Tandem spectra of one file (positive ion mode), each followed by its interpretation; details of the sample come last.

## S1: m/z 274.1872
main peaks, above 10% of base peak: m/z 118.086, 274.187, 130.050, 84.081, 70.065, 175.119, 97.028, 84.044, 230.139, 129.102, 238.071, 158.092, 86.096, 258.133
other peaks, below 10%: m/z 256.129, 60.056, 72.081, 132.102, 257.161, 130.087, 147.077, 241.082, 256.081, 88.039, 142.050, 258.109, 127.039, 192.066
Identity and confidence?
Tentative composition C11H24N5O3+. Likely class: Carboxylic acids and derivatives. RT 0.3 min.
Assigned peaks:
- 274.187 C11H24N5O3+ (precursor)
- 257.161 C11H21N4O3+
- 175.119 C6H15N4O2+
- 158.092 C6H12N3O2+
- 147.077 C5H11N2O3+
- 142.050 C6H8NO3+
- 132.102 C6H14NO2+
- 130.087 C6H12NO2+
- 130.050 C5H8NO3+
- 129.102 C6H13N2O+
- 127.039 C6H7O3+
- 118.086 C5H12NO2+
- 97.028 C5H5O2+
- 88.039 C3H6NO2+
- 86.096 C5H12N+
- 84.081 C5H10N+
- 84.044 C4H6NO+
- 72.081 C4H10N+
- 70.065 C4H8N+
Possible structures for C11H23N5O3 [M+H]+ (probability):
- Arg-Val, CC(C)C(NC(=O)C(N)CCCNC(=N)N)C(=O)O, p=0.14
- Valylarginine, CC(C)C(N)C(=O)NC(CCCNC(=N)N)C(=O)O, p=0.04
- NCCCCC(=O)NC(CCCN=C(N)N)C(=O)O, p=0.03
- not listed, p=0.79

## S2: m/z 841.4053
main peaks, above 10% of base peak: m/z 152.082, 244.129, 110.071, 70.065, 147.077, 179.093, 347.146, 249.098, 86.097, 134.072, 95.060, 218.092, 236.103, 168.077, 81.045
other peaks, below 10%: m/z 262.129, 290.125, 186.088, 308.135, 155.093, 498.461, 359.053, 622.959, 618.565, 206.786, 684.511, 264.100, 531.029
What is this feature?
By mass alone: 168.077 C7H10N3O2+, 155.093 C6H11N4O+, 152.082 C7H10N3O+, 147.077 C5H11N2O3+, 134.072 C7H8N3+, 110.071 C5H8N3+, 95.060 C5H7N2+, 86.097 C5H12N+, 81.045 C4H5N2+, 70.065 C4H8N+. RT 2.0 min.

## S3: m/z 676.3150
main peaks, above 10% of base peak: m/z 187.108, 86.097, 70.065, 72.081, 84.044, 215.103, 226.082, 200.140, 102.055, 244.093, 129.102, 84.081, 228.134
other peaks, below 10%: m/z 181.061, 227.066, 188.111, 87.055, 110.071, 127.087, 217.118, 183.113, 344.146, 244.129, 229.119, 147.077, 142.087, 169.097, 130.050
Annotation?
By mass alone: 169.097 C8H13N2O2+, 147.077 C5H11N2O3+, 142.087 C7H12NO2+, 130.050 C5H8NO3+, 129.102 C6H13N2O+, 127.087 C6H11N2O+, 110.071 C5H8N3+, 102.055 C4H8NO2+, 87.055 C3H7N2O+, 86.097 C5H12N+, 84.081 C5H10N+, 84.044 C4H6NO+, 72.081 C4H10N+, 70.065 C4H8N+. RT 2.1 min.

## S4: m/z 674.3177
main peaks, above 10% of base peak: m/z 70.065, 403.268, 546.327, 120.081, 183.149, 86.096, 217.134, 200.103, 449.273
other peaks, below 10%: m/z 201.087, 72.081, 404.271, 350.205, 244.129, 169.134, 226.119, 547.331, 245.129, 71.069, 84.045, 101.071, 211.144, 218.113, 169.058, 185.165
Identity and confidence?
By mass alone: 169.134 C9H17N2O+, 120.081 C8H10N+, 86.096 C5H12N+, 72.081 C4H10N+, 70.065 C4H8N+. RT 2.5 min.

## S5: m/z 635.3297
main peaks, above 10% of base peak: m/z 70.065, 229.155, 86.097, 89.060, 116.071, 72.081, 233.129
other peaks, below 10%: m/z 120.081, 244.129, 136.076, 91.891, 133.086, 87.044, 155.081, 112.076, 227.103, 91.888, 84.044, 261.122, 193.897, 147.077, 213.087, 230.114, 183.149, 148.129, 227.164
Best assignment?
By mass alone: 155.081 C7H11N2O2+, 147.077 C5H11N2O3+, 136.076 C8H10NO+, 133.086 C6H13O3+, 120.081 C8H10N+, 116.071 C5H10NO2+, 112.076 C6H10NO+, 89.060 C4H9O2+, 87.044 C4H7O2+, 86.097 C5H12N+, 84.044 C4H6NO+, 72.081 C4H10N+, 70.065 C4H8N+. RT 3.3 min.

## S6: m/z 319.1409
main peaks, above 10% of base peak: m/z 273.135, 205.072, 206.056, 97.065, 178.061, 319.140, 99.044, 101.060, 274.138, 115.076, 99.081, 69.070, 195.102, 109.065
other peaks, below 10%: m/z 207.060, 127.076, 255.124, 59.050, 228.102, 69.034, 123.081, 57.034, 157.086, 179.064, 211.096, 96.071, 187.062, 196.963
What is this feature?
Ion C15H19N4O4+, likely [M+H]+ of C15H18N4O4; structure open. This scan alone may not settle the call. RT 3.4 min.
Assigned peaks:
- 319.140 C15H19N4O4+ (precursor)
- 273.135 C14H17N4O2+
- 255.124 C14H15N4O+
- 228.102 C14H14NO2+
- 211.096 C11H15O4+
- 206.056 C9H8N3O3+
- 205.072 C9H9N4O2+
- 195.102 C11H15O3+
- 187.062 C9H7N4O+
- 178.061 C8H8N3O2+
- 157.086 C8H13O3+
- 127.076 C7H11O2+
- 123.081 C8H11O+
- 115.076 C6H11O2+
- 109.065 C7H9O+
- 101.060 C5H9O2+
- 99.081 C6H11O+
- 99.044 C5H7O2+
- 97.065 C6H9O+
- 69.070 C5H9+
- 69.034 C4H5O+
- 59.050 C3H7O+
- 57.034 C3H5O+
Possible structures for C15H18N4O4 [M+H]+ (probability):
- CCC(C)C(NC(=O)c1ccc2nc(C)[nH]c(=O)c2n1)C(=O)O (in silico), p=0.11
- not listed, p=0.89

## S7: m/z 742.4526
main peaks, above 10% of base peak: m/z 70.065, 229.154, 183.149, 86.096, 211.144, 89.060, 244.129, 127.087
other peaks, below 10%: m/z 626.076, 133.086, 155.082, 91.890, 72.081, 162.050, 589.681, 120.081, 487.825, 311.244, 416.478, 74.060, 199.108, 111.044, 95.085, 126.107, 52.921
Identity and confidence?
By mass alone: 155.082 C7H11N2O2+, 133.086 C6H13O3+, 127.087 C6H11N2O+, 120.081 C8H10N+, 89.060 C4H9O2+, 86.096 C5H12N+, 72.081 C4H10N+, 70.065 C4H8N+. RT 3.4 min.

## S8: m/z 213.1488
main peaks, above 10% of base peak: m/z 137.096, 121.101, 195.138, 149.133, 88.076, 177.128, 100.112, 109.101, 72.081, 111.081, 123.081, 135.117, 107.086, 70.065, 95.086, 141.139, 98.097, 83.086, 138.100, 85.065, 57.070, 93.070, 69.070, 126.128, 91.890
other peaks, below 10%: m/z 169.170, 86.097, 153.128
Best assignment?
Mass differences fit H2O to 195.138, 2 H2O to 177.128, CH2O2 + H2O to 149.133. By mass alone: 153.128 C10H17O+, 149.133 C11H17+, 141.139 C8H17N2+, 137.096 C9H13O+, 135.117 C10H15+, 123.081 C8H11O+, 121.101 C9H13+, 111.081 C7H11O+, 109.101 C8H13+, 107.086 C8H11+, 95.086 C7H11+, 93.070 C7H9+, 85.065 C5H9O+, 83.086 C6H11+, 69.070 C5H9+, 57.070 C4H9+. RT 3.6 min.

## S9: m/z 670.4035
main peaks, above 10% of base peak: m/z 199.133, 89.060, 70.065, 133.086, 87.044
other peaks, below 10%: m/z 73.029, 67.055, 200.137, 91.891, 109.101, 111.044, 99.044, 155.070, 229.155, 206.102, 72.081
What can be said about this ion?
Candidate ion formulas, none certain: C35H57N3NaO8+ (86% of fragment height). By mass alone: 155.070 C8H11O3+, 133.086 C6H13O3+, 111.044 C6H7O2+, 109.101 C8H13+, 99.044 C5H7O2+, 89.060 C4H9O2+, 87.044 C4H7O2+, 73.029 C3H5O2+, 70.065 C4H8N+, 67.055 C5H7+. RT 3.8 min.

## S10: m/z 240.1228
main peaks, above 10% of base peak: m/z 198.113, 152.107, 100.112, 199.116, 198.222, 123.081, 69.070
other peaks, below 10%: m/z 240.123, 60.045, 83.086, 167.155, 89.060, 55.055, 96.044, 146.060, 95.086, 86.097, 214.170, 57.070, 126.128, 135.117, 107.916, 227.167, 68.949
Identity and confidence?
Tentative composition C12H18NO4+. The call may need more than this one scan. RT 4.1 min.
Assigned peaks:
- 240.123 C12H18NO4+ (precursor)
- 198.113 C10H16NO3+
- 152.107 C9H14NO+
- 146.060 C9H8NO+
- 135.117 C10H15+
- 126.128 C8H16N+
- 123.081 C8H11O+
- 100.112 C6H14N+
- 96.044 C5H6NO+
- 95.086 C7H11+
- 89.060 C4H9O2+
- 86.097 C5H12N+
- 83.086 C6H11+
- 69.070 C5H9+
- 60.045 C2H6NO+
- 57.070 C4H9+
- 55.055 C4H7+

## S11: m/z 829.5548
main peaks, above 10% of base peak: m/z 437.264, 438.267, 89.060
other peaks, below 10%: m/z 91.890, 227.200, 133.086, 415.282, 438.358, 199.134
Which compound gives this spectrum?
By mass alone: 133.086 C6H13O3+, 89.060 C4H9O2+. RT 4.9 min.

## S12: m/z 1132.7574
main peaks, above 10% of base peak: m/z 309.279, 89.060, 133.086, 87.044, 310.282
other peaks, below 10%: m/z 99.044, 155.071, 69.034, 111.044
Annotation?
By mass alone: 155.071 C8H11O3+, 133.086 C6H13O3+, 99.044 C5H7O2+, 89.060 C4H9O2+, 87.044 C4H7O2+. RT 6.7 min.

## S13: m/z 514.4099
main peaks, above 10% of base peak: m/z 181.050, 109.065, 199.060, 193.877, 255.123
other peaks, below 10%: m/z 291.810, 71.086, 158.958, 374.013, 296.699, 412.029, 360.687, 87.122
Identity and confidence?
By mass alone: 109.065 C7H9O+, 71.086 C5H11+. RT 7.8 min.

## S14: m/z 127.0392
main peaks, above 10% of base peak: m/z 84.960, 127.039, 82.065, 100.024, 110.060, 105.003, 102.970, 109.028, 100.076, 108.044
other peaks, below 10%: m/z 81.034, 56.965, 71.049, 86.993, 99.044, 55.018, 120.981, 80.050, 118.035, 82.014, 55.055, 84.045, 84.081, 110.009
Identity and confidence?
Tentative composition C6H7O3+. Another ion of the same compound would help confirm this. Much of the strong signal is not assigned to this ion. RT 9.0 min.

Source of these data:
Instrument: Q Exactive
Run details: run type: blank
Dataset: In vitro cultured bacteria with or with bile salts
